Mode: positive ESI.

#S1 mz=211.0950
strong (>30%): 105.0334 [C7H5O+] 149.0596 [C9H9O2+ (C2H6O2 lost)]
medium (5-30%): 84.9601 133.9815 136.0754 140.0810 142.9841 147.0328 161.0116 163.0257 163.1210 164.1049 174.9850 176.9759
Best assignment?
Tentatively 2-(2-Hydroxyethoxy)ethyl benzoate, O=C(OCCOCCO)c1ccccc1 (C11H14O4, [M+H]+). A better scan would help confirm this. Confidence 0.68. It comes off at 0.6 min.
Structure candidates for C11H14O4 [M+H]+, most likely first: 2-(2-Hydroxyethoxy)ethyl benzoate, O=C(OCCOCCO)c1ccccc1, p=0.68; something else, p=0.32

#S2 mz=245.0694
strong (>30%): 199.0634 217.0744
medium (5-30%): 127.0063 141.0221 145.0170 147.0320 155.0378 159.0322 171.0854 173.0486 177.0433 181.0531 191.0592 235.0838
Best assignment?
Precursor loses CO to 217.0744, CH2O2 to 199.0634, CH2O2 + H2O to 181.0531. Ranked ion formulas (unconfirmed): C8H13N4O3S+ 0.30. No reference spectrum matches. It comes off at 0.9 min.

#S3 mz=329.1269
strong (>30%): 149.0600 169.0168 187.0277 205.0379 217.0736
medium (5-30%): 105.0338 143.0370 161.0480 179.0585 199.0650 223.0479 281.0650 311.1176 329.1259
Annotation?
Reads as metal adduct ion. Confidence 0.60. It comes off at 1.0 min.

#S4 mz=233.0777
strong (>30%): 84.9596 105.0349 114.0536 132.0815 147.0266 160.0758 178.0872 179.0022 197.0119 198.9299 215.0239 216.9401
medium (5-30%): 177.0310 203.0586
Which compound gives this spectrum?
The ion is C11H14NaO4+. Another ion of the same compound would help confirm this. Some main peaks are unassigned, so the spectrum may be mixed. It comes off at 1.1 min.

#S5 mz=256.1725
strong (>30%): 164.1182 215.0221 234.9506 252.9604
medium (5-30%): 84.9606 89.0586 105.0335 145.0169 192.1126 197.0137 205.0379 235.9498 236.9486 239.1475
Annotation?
Tentative composition C10H26NO6+. A better scan would help confirm this. Some main peaks are unassigned, so the spectrum may be mixed. It comes off at 1.1 min.

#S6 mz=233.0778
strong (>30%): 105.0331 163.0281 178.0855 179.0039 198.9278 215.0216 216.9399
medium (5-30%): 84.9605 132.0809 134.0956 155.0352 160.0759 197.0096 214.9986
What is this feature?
Reads as inorganic or metal-containing ion. A better scan would help confirm this. Confidence 0.78. It comes off at 1.1 min.

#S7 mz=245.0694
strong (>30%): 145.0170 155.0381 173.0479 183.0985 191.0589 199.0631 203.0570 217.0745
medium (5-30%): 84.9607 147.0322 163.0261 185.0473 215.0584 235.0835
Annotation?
Reads as metal adduct ion. A better scan would help confirm this. Confidence 0.80. It comes off at 1.1 min.

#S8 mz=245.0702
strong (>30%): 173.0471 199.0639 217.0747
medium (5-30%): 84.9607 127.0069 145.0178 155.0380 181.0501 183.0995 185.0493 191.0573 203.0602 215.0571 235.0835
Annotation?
Reads as metal adduct ion. A better scan would help confirm this. Confidence 0.81. It comes off at 1.1 min.

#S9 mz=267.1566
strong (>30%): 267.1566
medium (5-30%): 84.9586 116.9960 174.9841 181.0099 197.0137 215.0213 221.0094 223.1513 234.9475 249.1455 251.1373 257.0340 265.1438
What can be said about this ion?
Tentative composition C13H24NaO4+. A better scan would help confirm this. It comes off at 1.2 min.

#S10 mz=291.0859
strong (>30%): 123.0442 [C7H7O2+] 139.0385 [C7H7O3+] 147.0438 [C9H7O2+]
medium (5-30%): 140.0428 151.0383 [C8H7O3+] 154.1220 161.0599 [C10H9O2+] 183.0304 [C8H7O5+] 207.0610 215.0253 215.0596 217.0735 234.9522 256.1537
Identity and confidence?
Likely formula C15H14O6 ([M+H]+, ion C15H15O6+). Confidence 0.72. It comes off at 1.2 min.
Structure candidates for C15H14O6 [M+H]+, most likely first: epicatechin, Oc1cc(O)c2c(c1)OC(c1ccc(O)c(O)c1)C(O)C2, p=0.26; 3`,4,4`,5,7-Pentahydroxyflavan, Oc1cc(O)c2c(c1)OC(c1ccc(O)c(O)c1)CC2O, p=0.05; something else, p=0.69

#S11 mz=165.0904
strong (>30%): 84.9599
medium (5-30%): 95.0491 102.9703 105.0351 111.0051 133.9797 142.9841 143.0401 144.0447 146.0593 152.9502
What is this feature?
Likely formula C10H12O2 ([M+H]+, ion C10H13O2+). Some main peaks are unassigned, so the spectrum may be mixed. It comes off at 1.5 min.

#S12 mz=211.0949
strong (>30%): 105.0341 [C7H5O+] 149.0583 [C9H9O2+ (C2H6O2 lost)]
medium (5-30%): 77.0394 [C6H5+] 84.9610 95.0493 [C6H7O+] 96.0695 102.9700 142.9838 163.0585 165.1357 174.9854 176.9807 193.1342 194.9114
Which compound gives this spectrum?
Tentatively 2-(2-Hydroxyethoxy)ethyl benzoate, O=C(OCCOCCO)c1ccccc1 (C11H14O4, [M+H]+). Class: Benzene and substituted derivatives. A better scan would help confirm this. Confidence 0.67. It comes off at 1.6 min.
Structure candidates for C11H14O4 [M+H]+, most likely first: 2-(2-Hydroxyethoxy)ethyl benzoate, O=C(OCCOCCO)c1ccccc1, p=0.67; something else, p=0.33

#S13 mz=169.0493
strong (>30%): 84.9601 111.0074 [C5H3O3+ (C3H6O lost)]
medium (5-30%): 68.9984 [C3HO2+] 81.0337 [C5H5O+ (C3H4O3 lost)] 95.0493 [C6H7O+ (C2H2O3 lost)] 102.9694 105.0354 [C7H5O+ (CH2O2 + H2O lost)] 111.0446 [C6H7O2+ (C2H2O2 lost)] 124.0140 126.0303 141.0536 [C7H9O3+ (CO lost)]
weak (<5%): 138.9896
Annotation?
Tentatively 2,6-Dimethoxyquinone, COC1=CC(=O)C=C(OC)C1=O (C8H8O4, [M+H]+). Class: Organooxygen compounds. Confidence 0.58. It comes off at 1.6 min.
Structure candidates for C8H8O4 [M+H]+, most likely first: 2,6-Dimethoxyquinone, COC1=CC(=O)C=C(OC)C1=O, p=0.58; 2,5-Dimethoxy-1,4-benzoquinone, COC1=CC(=O)C(OC)=CC1=O, p=0.14; 4,5-dimethoxycyclohexa-3,5-diene-1,2-dione, COC1=CC(=O)C(=O)C=C1OC, p=0.05; 3,5-dimethoxycyclohexa-3,5-diene-1,2-dione, COC1=CC(=O)C(=O)C(OC)=C1, p=0.04; something else, p=0.19

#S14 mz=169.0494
strong (>30%): 84.9603 111.0071 [C5H3O3+ (C3H6O lost)] 126.0315 141.0550 [C7H9O3+ (CO lost)]
medium (5-30%): 68.9986 [C3HO2+] 102.9690 105.0334 [C7H5O+ (CH2O2 + H2O lost)] 109.0635 112.0100 124.0144
weak (<5%): 96.0222
Best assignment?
Tentatively 2,6-Dimethoxyquinone, COC1=CC(=O)C=C(OC)C1=O (C8H8O4, [M+H]+). Class: Organooxygen compounds. Confidence 0.58. It comes off at 1.6 min.
Structure candidates for C8H8O4 [M+H]+, most likely first: 2,6-Dimethoxyquinone, COC1=CC(=O)C=C(OC)C1=O, p=0.58; 2,5-Dimethoxy-1,4-benzoquinone, COC1=CC(=O)C(OC)=CC1=O, p=0.14; 4,5-dimethoxycyclohexa-3,5-diene-1,2-dione, COC1=CC(=O)C(=O)C=C1OC, p=0.05; 3,5-dimethoxycyclohexa-3,5-diene-1,2-dione, COC1=CC(=O)C(=O)C(OC)=C1, p=0.04; something else, p=0.19

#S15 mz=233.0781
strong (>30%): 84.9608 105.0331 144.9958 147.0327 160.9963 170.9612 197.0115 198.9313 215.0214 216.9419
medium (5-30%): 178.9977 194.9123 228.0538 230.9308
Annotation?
The ion is C11H14NaO4+. Another ion of the same compound would help confirm this. Some main peaks are unassigned, so the spectrum may be mixed. It comes off at 1.6 min.

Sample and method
Species: Homo sapiens
Acquired on: impact
Method: C18 RP-UHPLC, positive mode, Bruker Maxis Impact
Material: Urine
Study: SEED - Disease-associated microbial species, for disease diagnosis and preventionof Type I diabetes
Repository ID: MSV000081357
